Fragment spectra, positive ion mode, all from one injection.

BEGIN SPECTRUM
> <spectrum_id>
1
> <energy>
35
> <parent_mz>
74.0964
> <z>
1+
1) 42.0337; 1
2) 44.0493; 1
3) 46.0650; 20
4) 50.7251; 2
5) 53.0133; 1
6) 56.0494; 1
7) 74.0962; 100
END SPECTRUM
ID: Composition C4H12N+; not identified further. Likely class: Organonitrogen compounds. May be an in-source fragment. Confidence 1.00. Observed at 9.1 min.
Peaks:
  44.0493 C2H6N+
  46.0650 C2H8N+
  74.0962 C4H12N+ (precursor)

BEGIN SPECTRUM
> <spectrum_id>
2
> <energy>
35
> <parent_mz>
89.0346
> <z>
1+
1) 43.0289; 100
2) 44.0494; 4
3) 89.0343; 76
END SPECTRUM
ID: C2H5N2O2+; most likely C2H4N2O2 as [M+H]+. No structure assigned. Confidence 0.73. Observed at 9.1 min.
Structure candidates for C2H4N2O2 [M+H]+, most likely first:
  Oxamide, NC(=O)C(N)=O: 0.29
  not listed: 0.71

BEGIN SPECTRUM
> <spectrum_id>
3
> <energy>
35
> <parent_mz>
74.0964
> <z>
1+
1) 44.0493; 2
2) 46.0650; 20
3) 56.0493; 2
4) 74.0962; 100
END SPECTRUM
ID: Composition C4H12N+; not identified further. May be an in-source fragment. Confidence 1.00. Observed at 9.2 min.
Peaks:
  44.0493 C2H6N+
  46.0650 C2H8N+
  74.0962 C4H12N+ (precursor)

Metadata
Source: Homo sapiens
MS platform: Thermo Orbitrap Fusion Lumos Tribrid
Method: HILIC positive mode
Treatment: rapamycin (mTOR inhibitor)
Material: CAR-T cells
Health: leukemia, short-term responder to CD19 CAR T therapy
Run details: outcome: Short term responders
Project: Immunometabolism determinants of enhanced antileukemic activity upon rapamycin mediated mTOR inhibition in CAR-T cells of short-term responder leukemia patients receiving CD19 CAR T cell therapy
